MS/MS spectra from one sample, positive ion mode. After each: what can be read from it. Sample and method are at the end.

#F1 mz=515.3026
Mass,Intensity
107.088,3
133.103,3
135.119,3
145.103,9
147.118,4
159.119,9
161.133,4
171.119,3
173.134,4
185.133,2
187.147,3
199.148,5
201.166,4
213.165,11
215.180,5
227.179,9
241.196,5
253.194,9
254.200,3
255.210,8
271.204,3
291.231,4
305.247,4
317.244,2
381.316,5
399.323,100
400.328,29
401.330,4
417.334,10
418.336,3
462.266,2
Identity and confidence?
Composition C27H47O7S+; not identified further. Some main peaks are unassigned, so the spectrum may be mixed. Eluted at 276 s.

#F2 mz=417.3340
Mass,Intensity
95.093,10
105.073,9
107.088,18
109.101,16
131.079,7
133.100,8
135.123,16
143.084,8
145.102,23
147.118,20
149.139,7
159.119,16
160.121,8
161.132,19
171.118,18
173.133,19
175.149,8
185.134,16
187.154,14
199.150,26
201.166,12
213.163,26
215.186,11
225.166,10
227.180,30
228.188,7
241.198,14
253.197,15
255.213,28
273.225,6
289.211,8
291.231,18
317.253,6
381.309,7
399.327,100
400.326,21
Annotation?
Composition C27H45O3+; not identified further. A better scan would help confirm this. Eluted at 282 s.

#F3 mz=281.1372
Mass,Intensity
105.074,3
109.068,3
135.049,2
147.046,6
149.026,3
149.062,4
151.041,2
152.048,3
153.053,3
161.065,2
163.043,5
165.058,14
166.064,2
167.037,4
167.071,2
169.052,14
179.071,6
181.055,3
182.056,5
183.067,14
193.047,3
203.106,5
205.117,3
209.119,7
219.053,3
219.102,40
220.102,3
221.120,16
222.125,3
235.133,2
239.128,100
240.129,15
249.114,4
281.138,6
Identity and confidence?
Fragment formulas: 239.128 C13H19O4+, 221.120 C13H17O3+, 219.102 C13H15O3+. Tentative composition C15H21O5+. Eluted at 290 s.

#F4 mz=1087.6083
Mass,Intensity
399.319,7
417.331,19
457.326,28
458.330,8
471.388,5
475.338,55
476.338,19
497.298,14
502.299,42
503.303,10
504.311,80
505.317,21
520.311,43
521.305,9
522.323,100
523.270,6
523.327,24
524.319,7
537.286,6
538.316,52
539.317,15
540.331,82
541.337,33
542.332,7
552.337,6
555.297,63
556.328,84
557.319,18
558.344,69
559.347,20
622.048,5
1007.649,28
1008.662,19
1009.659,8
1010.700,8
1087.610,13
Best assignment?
Composition C54H96NaO16S2+; not identified further. A better scan would help confirm this. Some main peaks are unassigned, so the spectrum may be mixed. Eluted at 290 s.

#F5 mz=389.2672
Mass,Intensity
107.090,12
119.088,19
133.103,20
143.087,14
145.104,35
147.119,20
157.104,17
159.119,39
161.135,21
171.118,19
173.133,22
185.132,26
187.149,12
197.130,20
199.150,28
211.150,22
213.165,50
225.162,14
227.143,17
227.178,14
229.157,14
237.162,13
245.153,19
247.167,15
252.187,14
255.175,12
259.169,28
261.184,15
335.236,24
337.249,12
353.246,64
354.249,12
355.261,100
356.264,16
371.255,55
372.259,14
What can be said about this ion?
Fragment formulas: 371.255 C24H35O3+, 353.246 C24H33O2+. Composition C24H37O4+; not identified further. Likely class: Steroids and steroid derivatives. Eluted at 295 s.

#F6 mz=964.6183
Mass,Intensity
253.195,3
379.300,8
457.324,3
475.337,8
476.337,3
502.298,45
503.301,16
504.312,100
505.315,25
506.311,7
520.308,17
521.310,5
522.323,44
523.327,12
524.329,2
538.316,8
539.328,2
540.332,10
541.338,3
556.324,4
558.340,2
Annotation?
Tentative composition C54H87NNaO12+. This ion alone may not settle the call. Eluted at 296 s.

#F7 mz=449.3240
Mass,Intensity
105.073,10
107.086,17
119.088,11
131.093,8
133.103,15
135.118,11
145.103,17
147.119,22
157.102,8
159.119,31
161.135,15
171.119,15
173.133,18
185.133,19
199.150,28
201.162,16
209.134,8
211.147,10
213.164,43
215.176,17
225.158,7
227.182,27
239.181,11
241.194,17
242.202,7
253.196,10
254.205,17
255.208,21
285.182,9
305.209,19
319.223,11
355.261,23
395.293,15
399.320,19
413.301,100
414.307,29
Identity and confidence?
Fragments: 227.182 C17H23+, 213.164 C16H21+, 199.150 C15H19+, 159.119 C12H15+. Composition C27H45O5+; not identified further. Likely class: Steroids and steroid derivatives. Eluted at 303 s.

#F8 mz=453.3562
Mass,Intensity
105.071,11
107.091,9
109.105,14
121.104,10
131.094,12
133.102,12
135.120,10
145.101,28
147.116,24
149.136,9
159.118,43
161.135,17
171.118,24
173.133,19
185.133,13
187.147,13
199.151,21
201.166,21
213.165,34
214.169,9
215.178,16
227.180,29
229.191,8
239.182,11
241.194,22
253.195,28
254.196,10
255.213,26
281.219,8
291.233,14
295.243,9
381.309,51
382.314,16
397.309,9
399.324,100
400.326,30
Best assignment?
Peaks explained: 399.324 C27H43O2+, 213.165 C16H21+, 159.118 C12H15+. Likely Latimerol, CC(CCCC(CO)CO)C1CCC2C3C(O)CC4CC(O)CCC4(C)C3CC(O)C12C or a close isomer (C27H48O5, [M+H]+). Likely class: Steroids and steroid derivatives. Eluted at 305 s.

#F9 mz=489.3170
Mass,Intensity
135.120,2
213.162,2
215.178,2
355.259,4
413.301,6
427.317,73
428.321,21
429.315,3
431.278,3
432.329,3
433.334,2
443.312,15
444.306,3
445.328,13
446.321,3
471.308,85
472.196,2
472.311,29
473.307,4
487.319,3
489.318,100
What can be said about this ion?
Fragments: 471.308 C27H44NaO5+, 445.328 C26H46NaO4+, 443.312 C26H44NaO4+, 427.317 C26H44NaO3+. C27H46NaO6+; most likely C27H46O6 as [M+Na]+. No structure assigned. Likely class: Steroids and steroid derivatives. Eluted at 312 s.
Possible structures for C27H46O6 [M+Na]+ (probability): CC(CCC(O)C(C)C(=O)O)C1CCC2C3C(O)CC4CC(O)CCC4(C)C3CC(O)C12C, p=7%; CC(CCCC(C)(O)C(=O)O)C1CCC2C3C(O)CC4CC(O)CCC4(C)C3CC(O)C12C, p=5%; none of these, p=88%

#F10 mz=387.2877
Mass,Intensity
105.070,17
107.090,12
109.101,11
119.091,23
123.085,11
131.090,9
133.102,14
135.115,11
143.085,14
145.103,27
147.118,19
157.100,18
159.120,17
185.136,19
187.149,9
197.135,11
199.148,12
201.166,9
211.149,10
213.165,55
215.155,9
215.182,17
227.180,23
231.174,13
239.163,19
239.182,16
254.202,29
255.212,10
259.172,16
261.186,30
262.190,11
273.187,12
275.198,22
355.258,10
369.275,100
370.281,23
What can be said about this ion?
Composition C25H39O3+; not identified further. Likely class: Steroids and steroid derivatives. A better scan would help confirm this. Eluted at 315 s.

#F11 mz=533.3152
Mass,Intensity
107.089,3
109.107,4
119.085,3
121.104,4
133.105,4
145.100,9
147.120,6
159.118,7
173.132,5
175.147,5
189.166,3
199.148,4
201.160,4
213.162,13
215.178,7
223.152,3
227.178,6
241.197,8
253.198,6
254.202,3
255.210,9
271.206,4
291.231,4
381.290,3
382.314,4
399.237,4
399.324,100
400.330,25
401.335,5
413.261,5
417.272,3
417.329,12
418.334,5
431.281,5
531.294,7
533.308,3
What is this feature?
Fragment formulas: 255.210 C19H27+, 145.100 C11H13+. Composition C27H49O8S+; not identified further. Some main peaks are unassigned, so the spectrum may be mixed. Eluted at 316 s.

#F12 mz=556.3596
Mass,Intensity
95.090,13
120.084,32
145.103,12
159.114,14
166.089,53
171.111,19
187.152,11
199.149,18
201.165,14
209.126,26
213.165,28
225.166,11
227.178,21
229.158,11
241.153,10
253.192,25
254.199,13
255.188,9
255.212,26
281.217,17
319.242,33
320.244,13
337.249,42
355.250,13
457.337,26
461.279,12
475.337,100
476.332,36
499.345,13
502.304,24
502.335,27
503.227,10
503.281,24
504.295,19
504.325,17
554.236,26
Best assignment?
Tentatively Phe-CA, CC(CCC(=O)NC(Cc1ccccc1)C(=O)O)C1CCC2C3C(O)CC4CC(O)CCC4(C)C3CC(O)C12C or a related isomer (C33H49NO6, [M+H]+). Likely class: Steroids and steroid derivatives. A better scan would help confirm this. Eluted at 318 s.
Possible structures for C33H49NO6 [M+H]+ (probability): Phe-CA, CC(CCC(=O)NC(Cc1ccccc1)C(=O)O)C1CCC2C3C(O)CC4CC(O)CCC4(C)C3CC(O)C12C, p=30%; COC(=O)C(NC(=O)CCC(C)C1CCC2C3C(O)CC4CC(O)CCC4(C)C3CC(O)C12C)c1ccccc1, p=19%; CC(CCC(=O)NCC(=O)OCc1ccccc1)C1CCC2C3C(O)CC4CC(O)CCC4(C)C3CC(O)C12C, p=5%; CCOC(=O)c1cccc(NC(=O)CCC(C)C2CCC3C4C(O)CC5CC(O)CCC5(C)C4CC(O)C23C)c1, p=3%; none of these, p=43%

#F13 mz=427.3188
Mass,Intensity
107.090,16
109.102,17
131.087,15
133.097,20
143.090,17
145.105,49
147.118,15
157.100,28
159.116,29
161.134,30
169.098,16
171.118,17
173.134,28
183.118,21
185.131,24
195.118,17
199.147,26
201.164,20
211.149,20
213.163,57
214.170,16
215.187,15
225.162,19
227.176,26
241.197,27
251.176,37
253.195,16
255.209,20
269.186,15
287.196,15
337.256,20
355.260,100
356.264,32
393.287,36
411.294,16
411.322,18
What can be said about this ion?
Composition C28H43O3+; not identified further. Eluted at 318 s.

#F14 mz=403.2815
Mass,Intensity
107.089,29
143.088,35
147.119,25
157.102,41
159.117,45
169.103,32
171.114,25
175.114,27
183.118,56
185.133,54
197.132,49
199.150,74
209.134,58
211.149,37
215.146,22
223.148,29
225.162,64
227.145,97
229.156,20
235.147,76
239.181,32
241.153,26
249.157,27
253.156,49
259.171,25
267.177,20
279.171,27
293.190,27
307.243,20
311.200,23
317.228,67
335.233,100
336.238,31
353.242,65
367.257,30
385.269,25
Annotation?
Composition C25H39O4+; not identified further. Likely class: Steroids and steroid derivatives. Eluted at 319 s.
Possible structures (probability): COC(=O)CCC(C)C1CCC2C3C(=O)CC4CC(O)CCC4(C)C3CC(O)C12C as [M+H-H2O]+, p=38%; COC(=O)CCC(C)C1CC(O)C2C3C(O)CC4CC(O)CCC4(C)C3CC(O)C12C as [M+H-2H2O]+, p=10%; none of these, p=52%

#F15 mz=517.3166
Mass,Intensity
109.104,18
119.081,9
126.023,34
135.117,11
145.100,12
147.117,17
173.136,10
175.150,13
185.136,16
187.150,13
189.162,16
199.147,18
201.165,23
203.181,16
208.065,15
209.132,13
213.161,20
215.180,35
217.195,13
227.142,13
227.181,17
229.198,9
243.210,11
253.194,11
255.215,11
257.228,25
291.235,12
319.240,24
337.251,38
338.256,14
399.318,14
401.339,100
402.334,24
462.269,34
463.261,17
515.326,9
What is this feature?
Composition C27H49O7S+; not identified further. A better scan would help confirm this. Eluted at 320 s.

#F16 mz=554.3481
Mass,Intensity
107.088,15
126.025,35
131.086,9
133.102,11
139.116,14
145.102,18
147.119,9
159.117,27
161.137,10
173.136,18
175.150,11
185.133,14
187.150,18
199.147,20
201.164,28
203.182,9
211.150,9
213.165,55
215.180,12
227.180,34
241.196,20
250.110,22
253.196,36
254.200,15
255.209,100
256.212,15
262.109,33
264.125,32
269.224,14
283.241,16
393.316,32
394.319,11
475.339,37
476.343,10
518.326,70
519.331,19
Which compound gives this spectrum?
Tentative composition C30H52NO6S+. A better scan would help confirm this. Eluted at 320 s.

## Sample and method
Source given for the study: animalia
Mass spectrometer: maXis
Preparation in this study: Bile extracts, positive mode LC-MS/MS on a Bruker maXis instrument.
Method: positive mode LC-MS/MS, maXis
Material: bile
Data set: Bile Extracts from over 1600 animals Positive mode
